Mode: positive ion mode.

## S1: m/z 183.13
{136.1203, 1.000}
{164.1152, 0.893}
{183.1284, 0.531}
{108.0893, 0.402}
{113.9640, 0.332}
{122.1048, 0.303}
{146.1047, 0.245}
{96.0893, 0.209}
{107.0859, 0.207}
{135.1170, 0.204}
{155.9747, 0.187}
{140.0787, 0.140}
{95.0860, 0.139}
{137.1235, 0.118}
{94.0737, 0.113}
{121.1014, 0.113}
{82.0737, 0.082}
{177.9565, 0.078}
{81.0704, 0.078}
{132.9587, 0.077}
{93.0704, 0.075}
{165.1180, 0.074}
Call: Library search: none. Formula: undetermined. Retention 223 s.

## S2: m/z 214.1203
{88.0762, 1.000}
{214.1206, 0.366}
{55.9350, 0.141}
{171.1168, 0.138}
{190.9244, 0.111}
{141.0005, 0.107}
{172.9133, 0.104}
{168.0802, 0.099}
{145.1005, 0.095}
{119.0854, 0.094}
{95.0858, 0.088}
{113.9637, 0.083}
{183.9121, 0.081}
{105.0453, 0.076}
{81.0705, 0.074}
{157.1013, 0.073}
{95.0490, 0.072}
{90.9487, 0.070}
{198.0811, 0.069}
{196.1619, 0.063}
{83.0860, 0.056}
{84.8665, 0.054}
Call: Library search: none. Formula: undetermined. Low-mass fragments fit 119.0854 C9H11+, 95.0858 C7H11+, 95.0490 C6H7O+, 88.0762 C4H10NO+, 83.0860 C6H11+, 81.0705 C6H9+. Retention 224 s.

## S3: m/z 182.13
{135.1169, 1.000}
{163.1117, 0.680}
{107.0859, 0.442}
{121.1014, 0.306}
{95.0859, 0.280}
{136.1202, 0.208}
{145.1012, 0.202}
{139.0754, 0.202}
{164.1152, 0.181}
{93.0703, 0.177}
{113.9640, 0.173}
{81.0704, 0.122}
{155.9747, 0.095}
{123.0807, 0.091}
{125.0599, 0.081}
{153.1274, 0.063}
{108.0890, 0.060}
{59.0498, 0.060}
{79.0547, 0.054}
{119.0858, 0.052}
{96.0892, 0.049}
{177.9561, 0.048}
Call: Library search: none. Formula: undetermined. Low-mass fragments fit 153.1274 C10H17O+, 135.1169 C10H15+, 125.0599 C7H9O2+, 123.0807 C8H11O+, 107.0859 C8H11+, 95.0859 C7H11+, 93.0703 C7H9+, 81.0704 C6H9+. Retention 224 s.

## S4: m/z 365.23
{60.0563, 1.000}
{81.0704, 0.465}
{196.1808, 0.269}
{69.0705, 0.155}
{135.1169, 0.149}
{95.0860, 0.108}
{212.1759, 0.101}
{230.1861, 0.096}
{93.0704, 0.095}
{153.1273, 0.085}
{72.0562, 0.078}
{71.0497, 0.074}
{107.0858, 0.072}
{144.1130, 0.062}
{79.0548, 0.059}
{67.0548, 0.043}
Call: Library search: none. Formula: undetermined. Low-mass fragments fit 153.1273 C10H17O+, 135.1169 C10H15+, 95.0860 C7H11+, 93.0704 C7H9+, 81.0704 C6H9+, 72.0562 C2H6N3+, 71.0497 C4H7O+, 69.0705 C5H9+. Retention 225 s.

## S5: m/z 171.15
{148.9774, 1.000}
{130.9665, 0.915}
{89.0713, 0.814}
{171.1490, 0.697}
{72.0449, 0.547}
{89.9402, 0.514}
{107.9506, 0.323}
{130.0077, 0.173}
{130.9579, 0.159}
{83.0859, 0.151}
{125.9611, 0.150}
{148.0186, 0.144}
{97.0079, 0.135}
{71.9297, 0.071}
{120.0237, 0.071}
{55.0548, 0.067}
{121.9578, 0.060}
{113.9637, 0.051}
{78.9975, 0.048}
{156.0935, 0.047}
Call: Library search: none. Formula: undetermined. Low-mass fragments fit 89.0713 C3H9N2O+, 83.0859 C6H11+, 72.0449 C3H6NO+, 55.0548 C4H7+. Retention 226 s.

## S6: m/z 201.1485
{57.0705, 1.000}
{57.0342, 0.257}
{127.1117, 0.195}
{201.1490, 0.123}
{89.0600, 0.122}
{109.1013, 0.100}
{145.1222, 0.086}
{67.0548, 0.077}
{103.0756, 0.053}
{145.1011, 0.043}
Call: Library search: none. Formula: undetermined. Low-mass fragments fit 145.1222 C8H17O2+, 127.1117 C8H15O+, 109.1013 C8H13+, 103.0756 C5H11O2+, 89.0600 C4H9O2+, 67.0548 C5H7+, 57.0705 C4H9+, 57.0342 C3H5O+. Retention 226 s.

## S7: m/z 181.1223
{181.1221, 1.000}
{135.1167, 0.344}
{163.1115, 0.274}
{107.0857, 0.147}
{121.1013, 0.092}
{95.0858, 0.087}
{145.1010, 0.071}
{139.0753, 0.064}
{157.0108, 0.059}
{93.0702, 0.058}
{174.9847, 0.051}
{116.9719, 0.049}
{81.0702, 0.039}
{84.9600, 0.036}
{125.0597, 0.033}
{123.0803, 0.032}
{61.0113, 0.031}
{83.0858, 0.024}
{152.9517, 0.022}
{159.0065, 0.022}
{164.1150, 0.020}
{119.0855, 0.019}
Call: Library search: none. Formula: undetermined. Low-mass fragments fit 135.1167 C10H15+, 125.0597 C7H9O2+, 123.0803 C8H11O+, 107.0857 C8H11+, 95.0858 C7H11+, 93.0702 C7H9+, 83.0858 C6H11+, 81.0702 C6H9+. Retention 227 s.

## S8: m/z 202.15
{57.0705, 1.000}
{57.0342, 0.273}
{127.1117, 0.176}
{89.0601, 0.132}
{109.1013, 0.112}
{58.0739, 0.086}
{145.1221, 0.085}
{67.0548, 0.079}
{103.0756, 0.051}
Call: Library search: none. Formula: undetermined. Retention 228 s.

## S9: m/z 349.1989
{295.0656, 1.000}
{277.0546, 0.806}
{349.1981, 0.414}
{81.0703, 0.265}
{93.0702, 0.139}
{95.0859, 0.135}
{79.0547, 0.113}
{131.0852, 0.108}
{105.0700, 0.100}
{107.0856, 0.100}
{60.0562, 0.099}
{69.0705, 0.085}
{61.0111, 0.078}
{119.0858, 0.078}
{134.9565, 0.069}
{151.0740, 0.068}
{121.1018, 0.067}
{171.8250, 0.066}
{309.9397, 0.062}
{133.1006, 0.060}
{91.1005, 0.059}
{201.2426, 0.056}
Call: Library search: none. Formula: undetermined. Low-mass fragments fit 119.0858 C9H11+, 107.0856 C8H11+, 105.0700 C8H9+, 95.0859 C7H11+, 93.0702 C7H9+, 81.0703 C6H9+, 79.0547 C6H7+, 69.0705 C5H9+. Retention 228 s.

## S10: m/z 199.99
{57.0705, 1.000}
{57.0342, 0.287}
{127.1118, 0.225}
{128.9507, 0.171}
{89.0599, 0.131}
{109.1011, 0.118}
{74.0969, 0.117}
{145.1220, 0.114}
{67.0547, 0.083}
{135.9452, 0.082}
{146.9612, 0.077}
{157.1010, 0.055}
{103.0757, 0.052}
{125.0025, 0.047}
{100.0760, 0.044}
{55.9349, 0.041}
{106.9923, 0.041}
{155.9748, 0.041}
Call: Probably not a sample metabolite as such: iron adduct ion, FeC4H13O3Cl+. This scan alone may not settle the call. Retention 229 s.

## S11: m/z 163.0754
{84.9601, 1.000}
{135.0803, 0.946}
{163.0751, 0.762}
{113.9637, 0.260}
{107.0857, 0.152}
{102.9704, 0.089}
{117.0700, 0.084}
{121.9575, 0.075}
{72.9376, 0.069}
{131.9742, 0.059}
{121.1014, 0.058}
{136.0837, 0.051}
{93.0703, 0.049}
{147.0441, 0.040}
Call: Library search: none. Formula: undetermined. Low-mass fragments fit 135.0803 C9H11O+, 117.0700 C9H9+, 107.0857 C8H11+. Retention 229 s.

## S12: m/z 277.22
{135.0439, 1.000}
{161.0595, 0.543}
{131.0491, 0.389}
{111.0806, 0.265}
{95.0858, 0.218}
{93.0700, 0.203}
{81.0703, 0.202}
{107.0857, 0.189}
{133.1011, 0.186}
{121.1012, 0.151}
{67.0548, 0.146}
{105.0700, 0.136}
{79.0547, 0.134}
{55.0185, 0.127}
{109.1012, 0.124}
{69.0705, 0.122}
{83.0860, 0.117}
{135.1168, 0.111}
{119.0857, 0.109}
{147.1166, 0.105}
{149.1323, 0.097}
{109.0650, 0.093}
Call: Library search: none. Formula: undetermined. Low-mass fragments fit 69.0705 C5H9+, 67.0548 C5H7+, 55.0185 C3H3O+. Retention 230 s.

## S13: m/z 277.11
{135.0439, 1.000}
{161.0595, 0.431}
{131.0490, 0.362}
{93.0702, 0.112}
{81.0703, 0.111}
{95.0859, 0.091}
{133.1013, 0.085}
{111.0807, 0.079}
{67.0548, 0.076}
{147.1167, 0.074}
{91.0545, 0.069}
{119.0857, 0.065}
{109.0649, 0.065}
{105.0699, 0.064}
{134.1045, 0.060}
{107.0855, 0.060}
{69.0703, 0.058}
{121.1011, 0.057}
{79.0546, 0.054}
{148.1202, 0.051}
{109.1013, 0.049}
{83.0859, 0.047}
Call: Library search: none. Formula: undetermined. Low-mass fragments fit 147.1167 C11H15+, 133.1013 C10H13+, 131.0490 C9H7O+, 111.0807 C7H11O+, 95.0859 C7H11+, 93.0702 C7H9+, 81.0703 C6H9+, 67.0548 C5H7+. Retention 231 s.

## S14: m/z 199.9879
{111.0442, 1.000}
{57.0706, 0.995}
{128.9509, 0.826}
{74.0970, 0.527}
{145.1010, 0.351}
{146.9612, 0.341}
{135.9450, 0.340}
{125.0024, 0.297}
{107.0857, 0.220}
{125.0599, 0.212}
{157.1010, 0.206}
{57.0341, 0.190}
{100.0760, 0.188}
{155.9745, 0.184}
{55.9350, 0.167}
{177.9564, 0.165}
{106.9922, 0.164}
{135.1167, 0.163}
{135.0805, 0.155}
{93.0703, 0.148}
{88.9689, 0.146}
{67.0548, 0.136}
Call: Likely inorganic or metal-containing ion. This scan alone may not settle the call. Retention 232 s.

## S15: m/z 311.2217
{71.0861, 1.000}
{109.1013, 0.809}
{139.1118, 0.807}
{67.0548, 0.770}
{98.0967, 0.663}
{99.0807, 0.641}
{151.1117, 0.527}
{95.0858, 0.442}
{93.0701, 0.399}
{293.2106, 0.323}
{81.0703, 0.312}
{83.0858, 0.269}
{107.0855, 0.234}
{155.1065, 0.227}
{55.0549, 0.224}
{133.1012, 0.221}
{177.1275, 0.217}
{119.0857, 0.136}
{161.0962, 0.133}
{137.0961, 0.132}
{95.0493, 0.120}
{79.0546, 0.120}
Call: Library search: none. Formula: undetermined. Low-mass fragments fit 151.1117 C10H15O+, 139.1118 C9H15O+, 109.1013 C8H13+, 99.0807 C6H11O+, 98.0967 C6H12N+, 95.0858 C7H11+, 71.0861 C5H11+, 67.0548 C5H7+. Retention 233 s.

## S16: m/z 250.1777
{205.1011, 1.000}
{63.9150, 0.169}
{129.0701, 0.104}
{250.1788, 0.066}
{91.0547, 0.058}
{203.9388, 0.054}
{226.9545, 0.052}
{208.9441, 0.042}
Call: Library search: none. Formula: undetermined. Retention 233 s.

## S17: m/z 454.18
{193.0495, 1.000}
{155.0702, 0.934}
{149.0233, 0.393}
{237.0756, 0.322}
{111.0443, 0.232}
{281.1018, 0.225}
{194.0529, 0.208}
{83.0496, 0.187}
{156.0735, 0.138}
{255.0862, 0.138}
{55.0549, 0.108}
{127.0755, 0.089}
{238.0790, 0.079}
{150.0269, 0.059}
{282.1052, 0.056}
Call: Ion formula probably C22H29O10+. The selected precursor is its M+1 isotope peak. Retention 234 s.

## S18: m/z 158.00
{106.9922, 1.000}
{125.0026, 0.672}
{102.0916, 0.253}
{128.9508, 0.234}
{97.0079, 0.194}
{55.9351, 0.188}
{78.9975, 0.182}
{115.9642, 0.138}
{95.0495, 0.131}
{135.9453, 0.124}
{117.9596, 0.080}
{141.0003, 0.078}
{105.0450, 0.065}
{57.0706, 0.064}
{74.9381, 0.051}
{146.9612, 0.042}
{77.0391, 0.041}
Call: Likely inorganic or metal-containing ion. This scan alone may not settle the call. Retention 235 s.

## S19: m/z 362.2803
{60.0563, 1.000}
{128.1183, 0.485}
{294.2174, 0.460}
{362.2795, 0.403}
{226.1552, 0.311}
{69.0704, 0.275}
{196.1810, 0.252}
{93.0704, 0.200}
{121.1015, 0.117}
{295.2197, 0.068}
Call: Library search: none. Formula: undetermined. Low-mass fragments fit 128.1183 C6H14N3+, 93.0704 C7H9+, 69.0704 C5H9+. Retention 236 s.

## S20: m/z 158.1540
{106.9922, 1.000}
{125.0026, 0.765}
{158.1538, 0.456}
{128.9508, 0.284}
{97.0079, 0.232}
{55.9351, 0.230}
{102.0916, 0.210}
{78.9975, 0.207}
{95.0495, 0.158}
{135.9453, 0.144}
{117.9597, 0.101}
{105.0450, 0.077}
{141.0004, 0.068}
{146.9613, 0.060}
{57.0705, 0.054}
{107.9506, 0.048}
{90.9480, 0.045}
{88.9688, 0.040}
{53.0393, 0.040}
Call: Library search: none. Formula: undetermined. Low-mass fragments fit 102.0916 C5H12NO+, 57.0705 C4H9+. Retention 236 s.

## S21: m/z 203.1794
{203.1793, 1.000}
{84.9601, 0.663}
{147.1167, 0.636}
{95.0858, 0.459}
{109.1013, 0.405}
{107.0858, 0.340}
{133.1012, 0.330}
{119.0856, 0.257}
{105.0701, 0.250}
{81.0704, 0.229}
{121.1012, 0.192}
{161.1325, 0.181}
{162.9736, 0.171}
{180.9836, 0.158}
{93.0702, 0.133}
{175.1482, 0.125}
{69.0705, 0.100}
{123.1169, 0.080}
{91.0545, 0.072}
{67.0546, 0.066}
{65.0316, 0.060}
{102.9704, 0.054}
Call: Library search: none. Formula: undetermined. Low-mass fragments fit 147.1167 C11H15+, 133.1012 C10H13+, 119.0856 C9H11+, 109.1013 C8H13+, 107.0858 C8H11+, 105.0701 C8H9+, 95.0858 C7H11+, 81.0704 C6H9+. Retention 239 s.

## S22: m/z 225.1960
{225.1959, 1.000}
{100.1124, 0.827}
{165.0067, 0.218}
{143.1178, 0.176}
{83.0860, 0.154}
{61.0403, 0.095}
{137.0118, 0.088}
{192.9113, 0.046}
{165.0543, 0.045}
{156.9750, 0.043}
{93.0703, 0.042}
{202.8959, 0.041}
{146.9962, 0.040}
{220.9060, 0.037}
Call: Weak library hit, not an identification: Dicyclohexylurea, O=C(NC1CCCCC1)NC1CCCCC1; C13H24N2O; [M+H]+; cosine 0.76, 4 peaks. Formula: undetermined. Low-mass fragments fit 143.1178 C7H15N2O+, 100.1124 C6H14N+, 93.0703 C7H9+, 83.0860 C6H11+. Retention 239 s.

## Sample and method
Organism: Euphorbiaceae
MS platform: Q-Exactive Plus
Preparation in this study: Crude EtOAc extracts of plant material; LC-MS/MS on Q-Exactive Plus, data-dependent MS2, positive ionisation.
Sample: material: plant crude extract; extract: ethyl acetate; method: Q-Exactive Plus, ddMS2, positive mode; setting: New Caledonia
Project: New Caledonian Euphorbiaceae part2
